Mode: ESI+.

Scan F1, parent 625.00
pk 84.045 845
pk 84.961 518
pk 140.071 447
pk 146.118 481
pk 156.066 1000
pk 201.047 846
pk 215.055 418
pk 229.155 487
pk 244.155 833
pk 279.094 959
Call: Reads as inorganic or metal-containing ion. A better scan would help confirm this. Confidence 0.78. Elutes at 53 s.

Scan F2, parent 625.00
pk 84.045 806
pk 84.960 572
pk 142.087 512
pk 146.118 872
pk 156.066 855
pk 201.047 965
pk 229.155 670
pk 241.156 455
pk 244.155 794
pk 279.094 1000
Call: Reads as inorganic or metal-containing ion. A better scan would help confirm this. Confidence 0.78. Elutes at 56 s.

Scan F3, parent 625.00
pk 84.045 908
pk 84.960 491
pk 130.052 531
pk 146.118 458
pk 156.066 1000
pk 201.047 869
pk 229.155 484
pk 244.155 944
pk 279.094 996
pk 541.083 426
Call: Reads as inorganic or metal-containing ion. A better scan would help confirm this. Confidence 0.78. Elutes at 53 s.

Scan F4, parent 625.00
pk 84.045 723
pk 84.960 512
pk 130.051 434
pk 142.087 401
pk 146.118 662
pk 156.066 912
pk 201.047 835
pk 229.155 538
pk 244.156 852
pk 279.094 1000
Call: Reads as inorganic or metal-containing ion. A better scan would help confirm this. Confidence 0.78. Elutes at 55 s.

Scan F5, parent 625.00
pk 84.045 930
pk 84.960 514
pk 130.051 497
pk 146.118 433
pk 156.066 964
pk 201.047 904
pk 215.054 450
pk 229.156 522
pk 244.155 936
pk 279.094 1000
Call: Reads as inorganic or metal-containing ion. A better scan would help confirm this. Confidence 0.78. Elutes at 52 s.

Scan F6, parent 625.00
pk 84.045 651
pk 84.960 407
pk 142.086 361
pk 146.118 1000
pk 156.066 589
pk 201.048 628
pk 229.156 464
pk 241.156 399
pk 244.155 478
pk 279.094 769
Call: Reads as inorganic or metal-containing ion. A better scan would help confirm this. Confidence 0.78. Elutes at 58 s.

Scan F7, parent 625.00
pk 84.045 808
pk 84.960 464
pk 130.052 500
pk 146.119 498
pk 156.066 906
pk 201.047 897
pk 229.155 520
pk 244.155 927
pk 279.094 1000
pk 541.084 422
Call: Reads as inorganic or metal-containing ion. A better scan would help confirm this. Confidence 0.78. Elutes at 53 s.

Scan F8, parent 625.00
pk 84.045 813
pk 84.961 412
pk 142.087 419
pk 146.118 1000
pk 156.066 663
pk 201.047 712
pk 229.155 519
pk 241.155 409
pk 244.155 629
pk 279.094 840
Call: Reads as inorganic or metal-containing ion. A better scan would help confirm this. Confidence 0.78. Elutes at 57 s.

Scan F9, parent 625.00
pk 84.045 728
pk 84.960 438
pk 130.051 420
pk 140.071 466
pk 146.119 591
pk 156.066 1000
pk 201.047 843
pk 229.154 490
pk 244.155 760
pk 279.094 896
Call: Reads as inorganic or metal-containing ion. A better scan would help confirm this. Confidence 0.78. Elutes at 54 s.

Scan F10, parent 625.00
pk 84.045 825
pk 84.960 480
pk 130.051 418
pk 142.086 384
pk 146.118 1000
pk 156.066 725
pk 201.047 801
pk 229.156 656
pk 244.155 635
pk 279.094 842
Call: Reads as inorganic or metal-containing ion. A better scan would help confirm this. Confidence 0.78. Elutes at 57 s.

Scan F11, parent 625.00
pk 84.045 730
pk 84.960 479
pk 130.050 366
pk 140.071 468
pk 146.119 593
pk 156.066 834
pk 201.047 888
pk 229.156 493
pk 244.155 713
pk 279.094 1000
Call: Reads as inorganic or metal-containing ion. A better scan would help confirm this. Confidence 0.78. Elutes at 55 s.

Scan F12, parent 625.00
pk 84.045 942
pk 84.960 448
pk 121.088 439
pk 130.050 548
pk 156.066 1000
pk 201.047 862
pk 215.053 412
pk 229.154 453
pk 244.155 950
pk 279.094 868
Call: Reads as inorganic or metal-containing ion. A better scan would help confirm this. Confidence 0.78. Elutes at 51 s.

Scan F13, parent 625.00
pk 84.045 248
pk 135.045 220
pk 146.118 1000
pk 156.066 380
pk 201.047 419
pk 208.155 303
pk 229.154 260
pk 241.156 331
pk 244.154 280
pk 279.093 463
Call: Reads as inorganic or metal-containing ion. A better scan would help confirm this. Confidence 0.78. Elutes at 59 s.

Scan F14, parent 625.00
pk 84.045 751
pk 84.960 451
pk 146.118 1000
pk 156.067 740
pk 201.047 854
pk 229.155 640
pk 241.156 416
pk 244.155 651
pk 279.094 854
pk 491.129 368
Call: Reads as inorganic or metal-containing ion. A better scan would help confirm this. Confidence 0.78. Elutes at 57 s.

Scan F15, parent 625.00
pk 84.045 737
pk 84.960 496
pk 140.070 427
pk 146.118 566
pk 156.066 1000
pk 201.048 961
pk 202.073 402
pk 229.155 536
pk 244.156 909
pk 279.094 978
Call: Reads as inorganic or metal-containing ion. A better scan would help confirm this. Confidence 0.78. Elutes at 54 s.

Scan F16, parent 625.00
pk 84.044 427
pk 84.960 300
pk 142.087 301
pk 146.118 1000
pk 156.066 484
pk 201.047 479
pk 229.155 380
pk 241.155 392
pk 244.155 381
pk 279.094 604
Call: Reads as inorganic or metal-containing ion. A better scan would help confirm this. Confidence 0.78. Elutes at 59 s.

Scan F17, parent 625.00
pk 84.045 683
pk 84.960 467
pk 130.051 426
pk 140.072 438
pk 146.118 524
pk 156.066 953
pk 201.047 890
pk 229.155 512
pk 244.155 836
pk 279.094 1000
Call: Reads as inorganic or metal-containing ion. A better scan would help confirm this. Confidence 0.78. Elutes at 53 s.

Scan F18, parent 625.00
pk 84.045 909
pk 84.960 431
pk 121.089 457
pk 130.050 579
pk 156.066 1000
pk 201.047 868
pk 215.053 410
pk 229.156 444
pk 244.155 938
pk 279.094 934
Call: Reads as inorganic or metal-containing ion. A better scan would help confirm this. Confidence 0.78. Elutes at 52 s.

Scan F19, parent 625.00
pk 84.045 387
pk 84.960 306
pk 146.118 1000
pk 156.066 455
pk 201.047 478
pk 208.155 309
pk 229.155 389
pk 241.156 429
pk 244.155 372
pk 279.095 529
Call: Reads as inorganic or metal-containing ion. A better scan would help confirm this. Confidence 0.78. Elutes at 59 s.

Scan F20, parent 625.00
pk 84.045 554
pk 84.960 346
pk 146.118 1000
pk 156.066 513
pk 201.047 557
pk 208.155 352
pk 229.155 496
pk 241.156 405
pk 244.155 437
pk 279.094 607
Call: Reads as inorganic or metal-containing ion. A better scan would help confirm this. Confidence 0.78. Elutes at 58 s.

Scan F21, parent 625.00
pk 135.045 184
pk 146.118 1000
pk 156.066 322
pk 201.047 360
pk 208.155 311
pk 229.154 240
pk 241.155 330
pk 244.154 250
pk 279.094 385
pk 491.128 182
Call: Reads as inorganic or metal-containing ion. A better scan would help confirm this. Confidence 0.78. Elutes at 60 s.

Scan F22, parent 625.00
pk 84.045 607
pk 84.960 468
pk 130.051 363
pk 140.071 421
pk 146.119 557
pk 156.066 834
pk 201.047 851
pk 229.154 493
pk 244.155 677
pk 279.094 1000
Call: Reads as inorganic or metal-containing ion. A better scan would help confirm this. Confidence 0.78. Elutes at 54 s.

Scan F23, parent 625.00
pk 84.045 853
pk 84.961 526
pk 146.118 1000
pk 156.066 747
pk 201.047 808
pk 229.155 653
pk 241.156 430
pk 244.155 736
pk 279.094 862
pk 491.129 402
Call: Reads as inorganic or metal-containing ion. A better scan would help confirm this. Confidence 0.78. Elutes at 56 s.

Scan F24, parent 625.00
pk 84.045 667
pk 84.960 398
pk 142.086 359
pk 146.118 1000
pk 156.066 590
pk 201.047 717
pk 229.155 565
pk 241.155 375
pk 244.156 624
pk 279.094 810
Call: Reads as inorganic or metal-containing ion. A better scan would help confirm this. Confidence 0.78. Elutes at 58 s.

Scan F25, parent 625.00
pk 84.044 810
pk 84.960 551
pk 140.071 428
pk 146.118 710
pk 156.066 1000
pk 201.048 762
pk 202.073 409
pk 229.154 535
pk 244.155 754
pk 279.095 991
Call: Reads as inorganic or metal-containing ion. A better scan would help confirm this. Confidence 0.78. Elutes at 55 s.

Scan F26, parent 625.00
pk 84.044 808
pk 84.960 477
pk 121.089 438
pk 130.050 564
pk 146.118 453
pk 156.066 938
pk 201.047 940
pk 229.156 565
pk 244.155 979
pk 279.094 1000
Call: Reads as inorganic or metal-containing ion. A better scan would help confirm this. Confidence 0.78. Elutes at 52 s.

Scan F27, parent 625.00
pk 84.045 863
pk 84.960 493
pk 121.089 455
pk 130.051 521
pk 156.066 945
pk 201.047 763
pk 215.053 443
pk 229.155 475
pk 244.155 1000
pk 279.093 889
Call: Reads as inorganic or metal-containing ion. A better scan would help confirm this. Confidence 0.78. Elutes at 52 s.

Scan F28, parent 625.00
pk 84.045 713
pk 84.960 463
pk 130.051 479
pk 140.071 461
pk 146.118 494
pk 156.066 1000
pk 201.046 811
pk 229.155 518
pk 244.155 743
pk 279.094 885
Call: Reads as inorganic or metal-containing ion. A better scan would help confirm this. Confidence 0.78. Elutes at 54 s.

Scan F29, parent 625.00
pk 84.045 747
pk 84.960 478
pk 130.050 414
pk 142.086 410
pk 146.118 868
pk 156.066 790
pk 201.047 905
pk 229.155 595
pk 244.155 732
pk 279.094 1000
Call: Reads as inorganic or metal-containing ion. A better scan would help confirm this. Confidence 0.78. Elutes at 56 s.

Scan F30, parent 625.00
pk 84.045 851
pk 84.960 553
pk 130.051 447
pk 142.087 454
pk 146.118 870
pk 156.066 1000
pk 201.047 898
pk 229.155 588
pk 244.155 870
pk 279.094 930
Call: Reads as inorganic or metal-containing ion. A better scan would help confirm this. Confidence 0.78. Elutes at 56 s.

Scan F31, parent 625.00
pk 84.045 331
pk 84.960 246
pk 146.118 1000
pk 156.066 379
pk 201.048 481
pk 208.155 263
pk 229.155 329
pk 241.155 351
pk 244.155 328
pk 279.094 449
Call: Reads as inorganic or metal-containing ion. A better scan would help confirm this. Confidence 0.78. Elutes at 59 s.

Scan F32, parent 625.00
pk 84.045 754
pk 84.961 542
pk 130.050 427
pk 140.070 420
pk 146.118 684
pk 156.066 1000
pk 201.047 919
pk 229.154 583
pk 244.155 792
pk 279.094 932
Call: Reads as inorganic or metal-containing ion. A better scan would help confirm this. Confidence 0.78. Elutes at 55 s.

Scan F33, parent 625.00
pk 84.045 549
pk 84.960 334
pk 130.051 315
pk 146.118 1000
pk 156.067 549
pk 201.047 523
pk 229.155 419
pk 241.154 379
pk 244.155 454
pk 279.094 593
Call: Reads as inorganic or metal-containing ion. A better scan would help confirm this. Confidence 0.78. Elutes at 58 s.

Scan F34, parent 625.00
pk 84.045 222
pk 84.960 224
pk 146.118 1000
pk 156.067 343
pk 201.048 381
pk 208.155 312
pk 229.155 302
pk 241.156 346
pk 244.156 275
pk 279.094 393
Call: Reads as inorganic or metal-containing ion. A better scan would help confirm this. Confidence 0.78. Elutes at 60 s.

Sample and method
Source given for the study: cover crops
Preparation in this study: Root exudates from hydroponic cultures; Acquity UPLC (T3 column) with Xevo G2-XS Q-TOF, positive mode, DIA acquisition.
Material: root exudate
Setting: hydroponic
Method: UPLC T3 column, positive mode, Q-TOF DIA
Study: CoverCrop RootExudates LCMS/MS DIA
